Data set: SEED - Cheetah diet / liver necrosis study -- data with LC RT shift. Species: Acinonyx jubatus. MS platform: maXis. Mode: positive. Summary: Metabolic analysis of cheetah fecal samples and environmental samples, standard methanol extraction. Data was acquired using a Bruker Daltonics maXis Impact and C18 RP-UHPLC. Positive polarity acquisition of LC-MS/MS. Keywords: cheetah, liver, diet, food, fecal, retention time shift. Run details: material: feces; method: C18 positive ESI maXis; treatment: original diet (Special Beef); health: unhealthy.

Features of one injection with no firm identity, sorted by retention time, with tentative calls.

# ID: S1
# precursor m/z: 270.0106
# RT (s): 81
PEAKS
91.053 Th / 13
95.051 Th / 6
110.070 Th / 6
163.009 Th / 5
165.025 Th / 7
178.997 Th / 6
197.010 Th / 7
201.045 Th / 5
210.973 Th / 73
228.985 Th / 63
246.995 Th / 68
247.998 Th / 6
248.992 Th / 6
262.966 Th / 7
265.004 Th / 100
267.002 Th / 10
Likely metal adduct ion. Confidence 0.77.

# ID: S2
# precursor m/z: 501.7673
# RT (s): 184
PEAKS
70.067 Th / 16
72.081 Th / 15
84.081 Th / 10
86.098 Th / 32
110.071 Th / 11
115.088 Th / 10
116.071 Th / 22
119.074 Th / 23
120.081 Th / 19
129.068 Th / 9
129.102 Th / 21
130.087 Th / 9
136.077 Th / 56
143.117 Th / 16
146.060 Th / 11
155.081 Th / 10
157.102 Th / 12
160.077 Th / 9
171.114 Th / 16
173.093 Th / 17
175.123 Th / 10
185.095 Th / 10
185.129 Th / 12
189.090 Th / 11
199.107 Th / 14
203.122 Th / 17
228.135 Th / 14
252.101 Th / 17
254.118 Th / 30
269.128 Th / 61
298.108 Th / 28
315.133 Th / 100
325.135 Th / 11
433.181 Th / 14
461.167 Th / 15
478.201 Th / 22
By mass alone: 171.114 C8H15N2O2+, 157.102 C12H13+, 129.102 C6H13N2O+, 120.081 C8H10N+, 110.071 C5H8N3+, 84.081 C5H10N+, 72.081 C4H10N+.

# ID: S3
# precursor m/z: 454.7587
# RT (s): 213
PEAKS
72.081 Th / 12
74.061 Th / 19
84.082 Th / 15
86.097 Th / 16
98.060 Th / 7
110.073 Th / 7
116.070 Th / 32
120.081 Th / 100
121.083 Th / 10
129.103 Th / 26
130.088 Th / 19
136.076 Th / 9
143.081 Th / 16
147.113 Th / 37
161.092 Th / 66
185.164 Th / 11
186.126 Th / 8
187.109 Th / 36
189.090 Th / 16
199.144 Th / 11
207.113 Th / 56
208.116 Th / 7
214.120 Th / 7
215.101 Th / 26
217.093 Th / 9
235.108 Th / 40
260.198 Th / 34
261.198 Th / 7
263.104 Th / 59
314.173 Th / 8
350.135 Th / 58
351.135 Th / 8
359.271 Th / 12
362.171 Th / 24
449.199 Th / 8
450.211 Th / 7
By mass alone: 147.113 C6H15N2O2+, 143.081 C6H11N2O2+, 136.076 C8H10NO+, 129.103 C6H13N2O+, 120.081 C8H10N+, 116.070 C5H10NO2+, 98.060 C5H8NO+, 86.097 C5H12N+, 72.081 C4H10N+.

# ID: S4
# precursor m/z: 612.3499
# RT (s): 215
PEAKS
86.096 Th / 13 C5H12N+
110.071 Th / 49 C5H8N3+
116.072 Th / 10
120.080 Th / 18
136.075 Th / 28 C8H10NO+
140.071 Th / 10 C7H10NO2+
143.082 Th / 12 C6H11N2O2+
155.080 Th / 15 C5H9N5O+•
157.133 Th / 15 C8H17N2O+
164.121 Th / 15 C11H16O+•
167.084 Th / 14
171.113 Th / 13 C8H15N2O2+
185.125 Th / 11
197.127 Th / 13 C8H15N5O+•
200.106 Th / 10 C11H12N4+•
209.139 Th / 100 C9H21O5+
215.137 Th / 23
217.123 Th / 11 C14H17O2+
225.123 Th / 10 C11H17N2O3+
226.151 Th / 9 C6H20N5O4+
229.155 Th / 44 C11H21N2O3+
237.133 Th / 77 C10H21O6+
242.149 Th / 18 C9H18N6O2+•
249.160 Th / 10 C14H21N2O2+
300.152 Th / 10
311.138 Th / 9
313.149 Th / 9
329.182 Th / 10 C14H25N4O5+
366.193 Th / 92 C20H24N5O2+
367.194 Th / 14
376.226 Th / 28 C21H26N7+
384.202 Th / 35 C17H28N4O6+•
385.204 Th / 21 C26H27NO2+•
452.217 Th / 37
453.224 Th / 11 C23H29N6O4+ (C8H17NO2 lost)
612.348 Th / 20 precursor
Ion C31H46N7O6+, likely [M+H]+ of C31H45N7O6; structure open. Confidence 0.90.

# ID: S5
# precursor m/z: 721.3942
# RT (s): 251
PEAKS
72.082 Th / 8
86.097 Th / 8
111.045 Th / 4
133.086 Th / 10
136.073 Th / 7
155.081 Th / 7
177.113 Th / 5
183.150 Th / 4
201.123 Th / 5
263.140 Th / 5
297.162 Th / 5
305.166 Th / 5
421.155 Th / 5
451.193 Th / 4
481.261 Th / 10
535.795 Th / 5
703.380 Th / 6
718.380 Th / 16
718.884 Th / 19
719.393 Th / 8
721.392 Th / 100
By mass alone: 155.081 C7H11N2O2+, 133.086 C6H13O3+, 86.097 C5H12N+.

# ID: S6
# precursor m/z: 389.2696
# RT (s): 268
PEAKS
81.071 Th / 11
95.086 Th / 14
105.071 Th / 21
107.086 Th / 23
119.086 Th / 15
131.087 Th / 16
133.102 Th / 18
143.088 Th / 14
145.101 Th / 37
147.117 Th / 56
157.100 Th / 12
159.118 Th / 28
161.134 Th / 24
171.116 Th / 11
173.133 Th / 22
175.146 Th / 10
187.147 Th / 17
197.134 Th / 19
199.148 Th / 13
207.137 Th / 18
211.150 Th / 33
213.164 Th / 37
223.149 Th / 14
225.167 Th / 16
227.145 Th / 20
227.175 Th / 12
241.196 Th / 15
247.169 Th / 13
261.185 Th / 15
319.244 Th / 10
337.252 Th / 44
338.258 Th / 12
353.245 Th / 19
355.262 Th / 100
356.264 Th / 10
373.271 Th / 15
Ion formula C24H37O4+; adduct and structure open. This scan alone may not settle the call.
